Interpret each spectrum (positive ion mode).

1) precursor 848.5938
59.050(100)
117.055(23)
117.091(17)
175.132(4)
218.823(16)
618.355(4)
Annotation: Low-mass fragments fit 117.091 C6H13O2+, 117.055 C5H9O3+. Retention 9.7 min.

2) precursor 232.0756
79.987(5)
105.034(33) C7H5O+ loss of C9H5N
141.903(6)
174.128(21)
177.070(11) C14H9+ loss of C2HNO
188.070(6)
203.073(10) C15H9N+•
203.093(10)
204.081(48) C15H10N+ loss of CO
218.133(34)
232.076(100) C16H10NO+ precursor
Annotation: Tentative composition C16H10NO+. Retention 9.5 min.
Chance of each structure for C16H11NO2 [M+H-H2O]+: 2-Cyano-3,3-diphenylacrylic acid, N#CC(C(=O)O)=C(c1ccccc1)c1ccccc1, p=0.14 | none of these, p=0.86

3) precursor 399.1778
51.053(3)
59.050(4) C3H7O+
59.932(3)
63.078(4)
81.070(5) C6H9+
85.884(3)
96.990(13) C2H2NaO3+
105.069(4) C8H9+
121.101(5) C9H13+
140.044(5)
159.117(4) C12H15+
250.940(4)
255.120(22) C11H20NaO5+ loss of C10H8O
399.177(100) C21H28NaO6+ precursor
Annotation: Tentative composition C21H28NaO6+. This scan alone may not settle the call. Retention 9.4 min.

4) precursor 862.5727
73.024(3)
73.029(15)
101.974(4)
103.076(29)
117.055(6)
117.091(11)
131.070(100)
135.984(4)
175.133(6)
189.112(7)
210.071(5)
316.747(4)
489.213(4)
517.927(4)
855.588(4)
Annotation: Low-mass fragments fit 131.070 C6H11O3+, 117.091 C6H13O2+, 117.055 C5H9O3+, 103.076 C5H11O2+. Retention 9.7 min.

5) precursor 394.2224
53.964(5)
59.050(8) C3H7O+
59.054(4)
69.034(35) C4H5O+
74.097(23)
111.081(8) C7H11O+
129.070(8) C10H9+
144.057(12) C10H8O+•
157.065(26) C11H9O+
167.086(10) C13H11+
185.096(100) C13H13O+
193.159(8) C13H21O+
301.674(4)
Annotation: Tentative composition C21H32NO6+. Another ion of the same compound would help confirm this. Retention 9.5 min.

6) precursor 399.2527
59.050(8) C3H7O+
67.055(12) C5H7+
81.070(8) C6H9+
83.086(5) C6H11+
85.101(4) C6H13+
93.071(6) C7H9+
95.050(9) C6H7O+
95.086(6) C7H11+
105.070(4)
107.086(6) C8H11+
109.102(100) C8H13+
119.086(8) C9H11+
127.112(8) C8H15O+
131.085(5) C10H11+
133.101(7) C10H13+
135.080(5) C9H11O+
135.116(4)
145.101(5) C11H13+
147.080(7) C10H11O+
157.101(5) C12H13+
173.096(9) C12H13O+
201.127(9) C14H17O+ loss of C11H18O3
211.113(5)
229.123(7) C15H17O2+ loss of C10H18O2
273.029(4)
296.294(11)
303.311(4)
303.344(6)
Annotation: Likely formula C25H34O4 ([M+H]+, ion C25H35O4+). Class: Prenol lipids. Retention 9.7 min.

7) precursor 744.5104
57.034(4) C3H5O+
59.050(100) C3H7O+
74.097(6)
103.076(13) C5H11O2+
115.076(9) C6H11O2+
117.091(7) C6H13O2+
131.071(55) C6H11O3+
218.798(16)
273.804(4)
Annotation: Likely formula C36H70O14 ([M+NH4]+, ion C36H74NO14+). Retention 9.5 min.

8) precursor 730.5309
57.034(17) C3H5O+
59.050(100) C3H7O+
69.070(11) C5H9+
71.061(3)
87.045(5) C4H7O2+
97.065(14) C6H9O+
99.081(5) C6H11O+
115.076(48) C6H11O2+
117.091(17) C6H13O2+
172.803(4)
310.215(4)
363.688(4)
519.286(4)
549.365(4)
594.891(4)
Annotation: Likely formula C36H72O13 ([M+NH4]+, ion C36H76NO13+). Class: Organooxygen compounds. Retention 9.6 min.
Chance of each structure for C36H72O13 [M+NH4]+: CC(O)COC(C)COC(C)COC(C)COC(C)COC(C)COC(C)COC(C)COC(C)COC(C)COC(C)COCC1CO1 (in silico), p=0.14 | none of these, p=0.86

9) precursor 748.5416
57.071(17) C4H9+
59.050(3)
71.086(19) C5H11+
73.065(6) C4H9O+
83.086(2)
85.102(17) C6H13+
87.045(14) C4H7O2+
89.060(100) C4H9O2+
99.117(3)
117.091(4) C6H13O2+
131.070(2)
133.086(39) C6H13O3+
141.164(3)
177.112(9) C8H17O4+
Annotation: [M+NH4]+ of C36H74O14; a weak lead is CCCCCCCCCCOCCOCCOCCOCCOCCOCCOCCOCCOCCOCCOCCOCCOCCO or something close to it. Retention 9.8 min.
Chance of each structure for C36H74O14 [M+NH4]+: CCCCCCCCCCOCCOCCOCCOCCOCCOCCOCCOCCOCCOCCOCCOCCOCCO, p=0.61 | none of these, p=0.39

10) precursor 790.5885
57.034(12) C3H5O+
59.050(100) C3H7O+
87.045(3)
99.081(3)
115.076(7) C6H11O2+
117.091(21) C6H13O2+
175.132(4)
217.179(8)
303.341(2)
Annotation: [M+NH4]+ of C39H80O14, probably CC(O)COC(C)COC(C)COC(C)COC(C)COC(C)COC(C)COC(C)COC(C)COC(C)COC(C)COC(C)COC(C)CO. Class: Organooxygen compounds. Retention 9.7 min.
Chance of each structure for C39H80O14 [M+NH4]+: CC(O)COC(C)COC(C)COC(C)COC(C)COC(C)COC(C)COC(C)COC(C)COC(C)COC(C)COC(C)COC(C)CO, p=0.76 | none of these, p=0.24

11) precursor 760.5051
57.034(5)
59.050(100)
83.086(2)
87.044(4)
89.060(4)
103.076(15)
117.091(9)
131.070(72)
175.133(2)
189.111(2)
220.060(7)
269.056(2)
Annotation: Low-mass fragments fit 131.070 C6H11O3+, 117.091 C6H13O2+, 103.076 C5H11O2+. Retention 9.6 min.

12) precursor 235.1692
57.071(20) C4H9+ loss of C11H14O2
69.070(4)
81.070(7) C6H9+ loss of C9H14O2
83.086(4) C6H11+ loss of C9H12O2
93.070(9) C7H9+ loss of C8H14O2
95.086(11) C7H11+ loss of C8H12O2
105.070(9) C8H9+ loss of C7H14O2
107.086(7) C8H11+ loss of C7H12O2
109.065(4) C7H9O+ loss of C8H14O
109.102(6) C8H13+ loss of C7H10O2
119.085(12) C9H11+ loss of C6H12O2
121.101(15) C9H13+ loss of C6H10O2
133.101(13) C10H13+ loss of C5H10O2
137.095(6)
147.116(5) C11H15+ loss of C4H8O2
151.111(4) C10H15O+ loss of C5H8O
161.094(5)
161.132(9) C12H17+ loss of C3H6O2
175.110(5)
175.148(7) C13H19+ loss of C2H4O2
179.107(100) C11H15O2+ loss of C4H8
189.163(11) C14H21+ loss of CH2O2
220.897(10)
235.169(87) C15H23O2+ precursor
Annotation: Likely formula C15H22O2 ([M+H]+, ion C15H23O2+). Retention 9.5 min.

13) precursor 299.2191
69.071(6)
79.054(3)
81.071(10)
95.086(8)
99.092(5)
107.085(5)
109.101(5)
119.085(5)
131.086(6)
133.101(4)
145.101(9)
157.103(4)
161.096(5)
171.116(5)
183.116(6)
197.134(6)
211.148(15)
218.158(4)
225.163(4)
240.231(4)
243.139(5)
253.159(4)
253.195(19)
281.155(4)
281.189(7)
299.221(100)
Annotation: Tentative composition C15H32NaO4+. Another ion of the same compound would help confirm this. Retention 9.6 min.

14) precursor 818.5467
57.034(5) C3H5O+
59.050(100) C3H7O+
74.097(4)
85.065(2)
87.045(28) C4H7O2+
101.096(2)
103.076(16) C5H11O2+
117.091(9) C6H13O2+
131.070(60) C6H11O3+
189.113(2)
284.190(3)
623.904(2)
701.522(2)
Annotation: Tentative composition C39H80NO16+. Retention 9.6 min.

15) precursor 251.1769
57.070(17) C4H9+ loss of C8H19O3P
67.055(25) C5H7+ loss of C7H21O3P
69.070(10) C5H9+ loss of C7H19O3P
71.050(7)
81.070(32) C6H9+ loss of C6H19O3P
83.086(7) C6H11+ loss of C6H17O3P
85.065(14)
93.070(13) C7H9+ loss of C5H19O3P
95.050(10)
95.085(21) C7H11+ loss of C5H17O3P
97.065(14)
107.085(19) C8H11+ loss of C4H17O3P
109.101(15) C8H13+ loss of C4H15O3P
119.086(7) C9H11+ loss of C3H17O3P
121.101(9) C9H13+ loss of C3H15O3P
123.116(10) C9H15+ loss of C3H13O3P
133.101(8) C10H13+ loss of C2H15O3P
135.117(12) C10H15+ loss of C2H13O3P
195.115(100) C8H20O3P+ loss of C4H8
209.133(10)
217.953(31)
223.145(21)
Annotation: Likely formula C12H27O3P ([M+H]+, ion C12H28O3P+). Class: Organic phosphonic acids and derivatives. This scan alone may not settle the call. Retention 9.8 min.
Chance of each structure for C12H27O3P [M+H]+: 1-diethoxyphosphoryloctane, CCCCCCCCP(=O)(OCC)OCC, p=0.44 | none of these, p=0.56

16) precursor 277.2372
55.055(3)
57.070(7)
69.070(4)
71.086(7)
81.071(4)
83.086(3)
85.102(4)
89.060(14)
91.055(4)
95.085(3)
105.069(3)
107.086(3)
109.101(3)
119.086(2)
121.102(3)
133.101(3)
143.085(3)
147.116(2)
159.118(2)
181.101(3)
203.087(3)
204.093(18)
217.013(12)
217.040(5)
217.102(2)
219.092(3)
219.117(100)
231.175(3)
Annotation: Likely formula C15H32O4 ([M+H]+, ion C15H33O4+). Much of the strong signal is not assigned to this ion. Retention 9.6 min.

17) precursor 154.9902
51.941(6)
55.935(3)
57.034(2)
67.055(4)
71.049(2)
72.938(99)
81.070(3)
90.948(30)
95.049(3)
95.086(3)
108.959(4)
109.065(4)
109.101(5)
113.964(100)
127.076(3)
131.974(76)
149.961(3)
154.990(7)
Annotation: Reads as inorganic or metal-containing ion. Retention 9.5 min.

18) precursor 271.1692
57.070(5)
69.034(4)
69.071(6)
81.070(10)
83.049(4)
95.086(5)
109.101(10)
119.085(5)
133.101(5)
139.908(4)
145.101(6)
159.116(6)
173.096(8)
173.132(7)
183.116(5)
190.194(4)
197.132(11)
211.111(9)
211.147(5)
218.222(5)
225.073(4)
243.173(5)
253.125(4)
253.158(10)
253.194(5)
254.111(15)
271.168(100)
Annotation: Ion formula C18H23O2+; adduct and structure open. Retention 9.6 min.

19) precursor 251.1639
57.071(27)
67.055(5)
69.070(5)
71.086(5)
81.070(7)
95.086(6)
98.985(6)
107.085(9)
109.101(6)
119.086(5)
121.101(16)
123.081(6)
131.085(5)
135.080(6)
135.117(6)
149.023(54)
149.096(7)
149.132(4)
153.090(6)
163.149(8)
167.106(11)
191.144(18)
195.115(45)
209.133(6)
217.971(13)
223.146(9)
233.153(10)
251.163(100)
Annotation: Ion formula C15H23O3+; adduct and structure open. Retention 9.7 min.

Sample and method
Source given for the study: environmental samples
MS platform: Q Exactive HF
Preparation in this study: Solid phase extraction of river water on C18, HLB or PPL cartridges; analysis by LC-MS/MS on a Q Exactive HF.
Material: river water dissolved organic matter
Extract: C18 solid phase extraction
Project: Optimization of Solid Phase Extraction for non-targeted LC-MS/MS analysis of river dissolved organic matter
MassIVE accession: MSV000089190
